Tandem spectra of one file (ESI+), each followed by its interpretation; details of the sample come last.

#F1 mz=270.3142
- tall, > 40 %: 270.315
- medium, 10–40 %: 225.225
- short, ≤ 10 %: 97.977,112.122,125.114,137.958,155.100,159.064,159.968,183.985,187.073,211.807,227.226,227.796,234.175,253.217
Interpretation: Tentative composition C18H40N+. This scan alone may not settle the call. Retention time: 6.7 min.

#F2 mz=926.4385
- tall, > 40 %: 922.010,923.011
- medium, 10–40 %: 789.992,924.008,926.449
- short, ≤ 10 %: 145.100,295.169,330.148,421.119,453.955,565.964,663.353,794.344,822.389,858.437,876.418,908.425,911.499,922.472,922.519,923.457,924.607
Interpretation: Tentative composition C44H72N5O10S3+. This scan alone may not settle the call. Some main peaks are unassigned, so the spectrum may be mixed. Retention time: 8.6 min.

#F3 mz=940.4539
- tall, > 40 %: 940.456 [precursor]
- medium, 10–40 %: 890.422 [C44H68N5O8S3+],922.442 [C45H72N5O9S3+],923.446
- short, ≤ 10 %: 277.082,359.157,409.195,521.203,553.229,613.309,651.308,657.293,658.299,689.324,707.329,808.348,809.335,891.419,894.455 [C44H72N5O8S3+],904.443 [C45H70N5O8S3+],924.456,937.491
Interpretation: [M+H]+ of C45H73N5O10S3, probably Hoiamide B, CCCC(C)C(O)C(C)C1OC(=O)C(C(C)O)NC(=O)C(C(C)CC)OC(=O)C(C)C(O)C(C(C)CC)NC(=O)C2(C)CSC(=N2)C2(C)CSC(=N2)c2csc(n2)CC(OC)C1C. Retention time: 8.6 min.
Ranked candidates for C45H73N5O10S3 [M+H]+: Hoiamide B, CCCC(C)C(O)C(C)C1OC(=O)C(C(C)O)NC(=O)C(C(C)CC)OC(=O)C(C)C(O)C(C(C)CC)NC(=O)C2(C)CSC(=N2)C2(C)CSC(=N2)c2csc(n2)CC(OC)C1C 84%; something else 16%

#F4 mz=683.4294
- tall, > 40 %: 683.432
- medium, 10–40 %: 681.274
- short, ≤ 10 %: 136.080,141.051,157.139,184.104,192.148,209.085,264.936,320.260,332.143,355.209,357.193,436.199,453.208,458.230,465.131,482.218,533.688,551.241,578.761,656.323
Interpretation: Tentative composition C35H64NaO11+. This ion alone may not settle the call. Retention time: 6.3 min.

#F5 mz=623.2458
- tall, > 40 %: 623.249 [precursor]
- medium, 10–40 %: 502.229,532.210,547.233,549.212,563.222 [C30H36NaO9+],619.446
- short, ≤ 10 %: 79.015 [C3H4NaO+],217.138,244.187,251.177,489.198,497.213,501.227,518.237,548.243,564.223,565.242,566.801,597.029,620.441,621.446
Interpretation: Tentative composition C32H40NaO11+. Retention time: 7.4 min.

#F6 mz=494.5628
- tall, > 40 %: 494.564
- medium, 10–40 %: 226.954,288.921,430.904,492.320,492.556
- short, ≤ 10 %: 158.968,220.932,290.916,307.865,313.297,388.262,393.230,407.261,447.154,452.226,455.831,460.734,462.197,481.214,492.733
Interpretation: Tentative composition C34H72N+. This scan alone may not settle the call. Retention time: 9.2 min.

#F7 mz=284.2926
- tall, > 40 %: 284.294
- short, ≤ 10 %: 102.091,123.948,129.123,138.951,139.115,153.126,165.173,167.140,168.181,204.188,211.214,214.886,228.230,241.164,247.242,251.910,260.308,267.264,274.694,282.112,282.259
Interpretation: Tentative composition C18H38NO+. This scan alone may not settle the call. Retention time: 9.0 min.

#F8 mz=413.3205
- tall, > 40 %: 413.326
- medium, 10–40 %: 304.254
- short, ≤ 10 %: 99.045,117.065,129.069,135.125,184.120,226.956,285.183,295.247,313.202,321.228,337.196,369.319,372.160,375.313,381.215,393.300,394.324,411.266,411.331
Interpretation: Tentative composition C22H46NaO5+. This ion alone may not settle the call. Retention time: 8.1 min.

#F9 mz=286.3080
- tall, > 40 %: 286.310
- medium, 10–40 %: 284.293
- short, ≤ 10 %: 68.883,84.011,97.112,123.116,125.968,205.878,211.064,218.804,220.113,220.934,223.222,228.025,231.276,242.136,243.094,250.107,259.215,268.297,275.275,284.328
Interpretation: Ion formula C18H40NO+; adduct and structure open. This scan alone may not settle the call. Retention time: 9.4 min.

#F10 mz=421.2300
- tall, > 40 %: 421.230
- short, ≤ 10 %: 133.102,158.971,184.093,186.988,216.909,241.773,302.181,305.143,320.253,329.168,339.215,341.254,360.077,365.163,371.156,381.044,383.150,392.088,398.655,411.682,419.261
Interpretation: Tentative composition C18H39NaO7P+. This scan alone may not settle the call. Retention time: 5.8 min.

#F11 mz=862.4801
- tall, > 40 %: 862.493
- medium, 10–40 %: 715.391,759.422,760.433,761.438,762.431,826.522,845.454 [C45H66N4NaO8S+],846.372,848.428,859.424,860.457
- short, ≤ 10 %: 143.046,149.148,184.101,200.088,239.135,615.423,679.455,844.474 [C45H67N5NaO7S+],846.470,859.531
Interpretation: Likely Apratoxin A, CCC(C)C1C(=O)N2CCCC2C(=O)OC(C(C)(C)C)CC(C)CC(O)C(C)C2=NC(C=C(C)C(=O)NC(Cc3ccc(OC)cc3)C(=O)N(C)C(C)C(=O)N1C)CS2 or a close isomer (C45H69N5O8S, [M+Na]+). This ion alone may not settle the call. Retention time: 6.6 min.

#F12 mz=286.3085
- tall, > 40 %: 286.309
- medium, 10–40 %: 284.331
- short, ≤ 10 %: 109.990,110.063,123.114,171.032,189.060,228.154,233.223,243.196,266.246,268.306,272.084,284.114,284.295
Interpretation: Tentative composition C18H40NO+. This scan alone may not settle the call. Retention time: 7.3 min.

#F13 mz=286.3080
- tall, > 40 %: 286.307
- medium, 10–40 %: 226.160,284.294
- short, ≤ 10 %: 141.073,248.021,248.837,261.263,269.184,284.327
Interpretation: Tentative composition C18H40NO+. This scan alone may not settle the call. Retention time: 8.9 min.

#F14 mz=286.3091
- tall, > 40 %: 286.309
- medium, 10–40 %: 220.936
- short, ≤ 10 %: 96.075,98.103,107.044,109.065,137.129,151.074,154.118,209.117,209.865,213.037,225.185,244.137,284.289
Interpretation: Ion formula C18H40NO+; adduct and structure open. This scan alone may not settle the call. Retention time: 7.8 min.

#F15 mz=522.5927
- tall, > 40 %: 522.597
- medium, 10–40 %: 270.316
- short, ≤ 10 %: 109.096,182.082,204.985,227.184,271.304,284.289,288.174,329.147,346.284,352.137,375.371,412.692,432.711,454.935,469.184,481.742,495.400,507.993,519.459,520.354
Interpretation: Tentative composition C36H76N+. This scan alone may not settle the call. Retention time: 8.6 min.

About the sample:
Source: Cyanobacteria
Mass spectrometer: maXis
Preparation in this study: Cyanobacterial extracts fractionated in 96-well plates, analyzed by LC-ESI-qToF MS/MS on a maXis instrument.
Run details: method: LC-ESI-qToF MS/MS, maXis
Study: Cyanobacteria
